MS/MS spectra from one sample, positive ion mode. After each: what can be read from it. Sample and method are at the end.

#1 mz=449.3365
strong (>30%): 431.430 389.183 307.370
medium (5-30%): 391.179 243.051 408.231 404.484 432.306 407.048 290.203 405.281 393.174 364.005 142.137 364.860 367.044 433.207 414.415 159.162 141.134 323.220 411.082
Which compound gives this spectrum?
Best ion formula, uncertain: C26H45N2O4+. This scan alone may not settle the call. Much of the strong signal is not assigned to this ion. It comes off at 11.1 min.

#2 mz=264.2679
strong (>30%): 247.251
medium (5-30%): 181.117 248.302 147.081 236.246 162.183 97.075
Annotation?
Best ion formula, uncertain: C18H34N+. This scan alone may not settle the call. Much of the strong signal is not assigned to this ion. It comes off at 9.5 min.

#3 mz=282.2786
strong (>30%): 282.279 [precursor]
medium (5-30%): 265.252 [C18H33O+] 247.242 [C18H31+] 97.101 [C7H13+]
weak (<5%): 114.091 [C6H12NO+] 149.132 [C11H17+] 135.117 [C10H15+] 128.107 [C7H14NO+] 111.117 [C8H15+] 95.085 [C7H11+] 109.101 [C8H13+] 142.123 [C8H16NO+] 163.148 156.138 [C9H18NO+] 121.101 [C9H13+] 170.154 [C10H20NO+] 100.075 [C5H10NO+] 184.170 [C11H22NO+] 125.096 [C8H13O+] 198.185 [C12H24NO+] 123.117 [C9H15+] 139.112 [C9H15O+]
What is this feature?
A weak lead: FA 18:1 amide, C18H35NO, [M+H]+. (p = 0.57). It comes off at 11.4 min.

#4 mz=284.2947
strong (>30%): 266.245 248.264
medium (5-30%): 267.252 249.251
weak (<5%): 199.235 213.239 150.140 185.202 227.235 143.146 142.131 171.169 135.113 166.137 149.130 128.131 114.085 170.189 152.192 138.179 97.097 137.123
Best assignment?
Best ion formula, uncertain: C18H38NO+. This scan alone may not settle the call. Much of the strong signal is not assigned to this ion. It comes off at 10.8 min.

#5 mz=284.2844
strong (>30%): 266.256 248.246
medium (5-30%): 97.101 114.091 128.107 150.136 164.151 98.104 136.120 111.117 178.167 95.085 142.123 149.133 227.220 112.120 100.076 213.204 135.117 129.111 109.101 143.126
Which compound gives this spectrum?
No confident formula. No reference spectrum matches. It comes off at 10.0 min.

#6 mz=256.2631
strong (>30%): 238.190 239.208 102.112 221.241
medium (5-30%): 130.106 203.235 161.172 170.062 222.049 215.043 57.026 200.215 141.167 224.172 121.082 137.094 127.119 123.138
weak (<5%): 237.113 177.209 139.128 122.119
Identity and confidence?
Best ion formula, uncertain: C16H34NO+. This scan alone may not settle the call. It comes off at 10.0 min.

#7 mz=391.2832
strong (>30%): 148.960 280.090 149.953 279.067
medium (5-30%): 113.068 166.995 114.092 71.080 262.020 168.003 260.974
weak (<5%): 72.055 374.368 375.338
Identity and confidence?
Best ion formula, uncertain: C24H39O4+. This scan alone may not settle the call. Much of the strong signal is not assigned to this ion. It comes off at 11.3 min.

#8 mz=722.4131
strong (>30%): 722.413 [precursor]
medium (5-30%): 532.279 213.125 [C13H18NaO+]
weak (<5%): 533.281 191.143 214.129
Best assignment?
[M+Na]+ of C42H57N3O6; best candidate, uncertain: Antioxidant TH-1790, Cc1cc(C(C)(C)C)c(O)c(C)c1Cn1c(=O)n(Cc2c(C)cc(C(C)(C)C)c(O)c2C)c(=O)n(Cc2c(C)cc(C(C)(C)C)c(O)c2C)c1=O. Class: Benzene and substituted derivatives. (p = 0.56). It comes off at 10.5 min.
Candidates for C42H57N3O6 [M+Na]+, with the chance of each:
- 0.56 Antioxidant TH-1790, Cc1cc(C(C)(C)C)c(O)c(C)c1Cn1c(=O)n(Cc2c(C)cc(C(C)(C)C)c(O)c2C)c(=O)n(Cc2c(C)cc(C(C)(C)C)c(O)c2C)c1=O
- 0.04 CCc1cc(Cn2c(=O)n(Cc3cc(CC)c(O)c(C(C)(C)C)c3)c(=O)n(Cc3cc(CC)c(O)c(C(C)(C)C)c3)c2=O)cc(C(C)(C)C)c1O
- 0.04 CC(C)c1cc(Cn2c(=O)n(Cc3cc(C(C)C)c(O)c(C(C)C)c3)c(=O)n(Cc3cc(C(C)C)c(O)c(C(C)C)c3)c2=O)cc(C(C)C)c1O
- 0.36 something else

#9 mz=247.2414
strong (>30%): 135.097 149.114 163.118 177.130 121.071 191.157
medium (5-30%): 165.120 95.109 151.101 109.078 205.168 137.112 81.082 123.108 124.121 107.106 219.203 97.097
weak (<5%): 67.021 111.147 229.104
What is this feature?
The ion is C18H31+. This scan alone may not settle the call. Much of the strong signal is not assigned to this ion. It comes off at 9.9 min.

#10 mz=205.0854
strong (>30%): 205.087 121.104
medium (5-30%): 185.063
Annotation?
The ion is C12H13O3+. This scan alone may not settle the call. It comes off at 9.2 min.

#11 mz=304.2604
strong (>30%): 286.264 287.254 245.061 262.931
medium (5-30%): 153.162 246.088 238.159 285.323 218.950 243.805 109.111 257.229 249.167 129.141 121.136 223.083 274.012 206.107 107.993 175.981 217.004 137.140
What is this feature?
The ion is C18H35NNaO+. Another ion of the same compound would help confirm this. Much of the strong signal is not assigned to this ion. It comes off at 10.5 min.

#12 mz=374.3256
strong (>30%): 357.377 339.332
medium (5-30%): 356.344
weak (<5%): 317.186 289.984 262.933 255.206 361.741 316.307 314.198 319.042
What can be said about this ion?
Best ion formula, uncertain: C21H44NO4+. This scan alone may not settle the call. Much of the strong signal is not assigned to this ion. It comes off at 9.8 min.

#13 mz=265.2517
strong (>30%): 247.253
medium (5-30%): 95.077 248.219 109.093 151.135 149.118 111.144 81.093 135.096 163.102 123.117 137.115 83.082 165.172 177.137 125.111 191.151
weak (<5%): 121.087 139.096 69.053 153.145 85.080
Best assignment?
Best ion formula, uncertain: C18H33O+. This scan alone may not settle the call. Much of the strong signal is not assigned to this ion. It comes off at 9.5 min.

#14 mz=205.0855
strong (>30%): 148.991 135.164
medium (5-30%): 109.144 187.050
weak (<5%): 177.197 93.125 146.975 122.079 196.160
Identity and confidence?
Best ion formula, uncertain: C12H13O3+. Much of the strong signal is not assigned to this ion. It comes off at 9.6 min.

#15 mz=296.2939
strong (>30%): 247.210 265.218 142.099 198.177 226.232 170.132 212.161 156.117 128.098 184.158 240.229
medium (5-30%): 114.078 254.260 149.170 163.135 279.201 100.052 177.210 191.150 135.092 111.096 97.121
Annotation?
Best ion formula, uncertain: C19H38NO+. This scan alone may not settle the call. Much of the strong signal is not assigned to this ion. It comes off at 9.8 min.

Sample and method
Sample origin: Homo sapiens
Material: plasma
Extract: modified Folch chloroform/methanol
Method: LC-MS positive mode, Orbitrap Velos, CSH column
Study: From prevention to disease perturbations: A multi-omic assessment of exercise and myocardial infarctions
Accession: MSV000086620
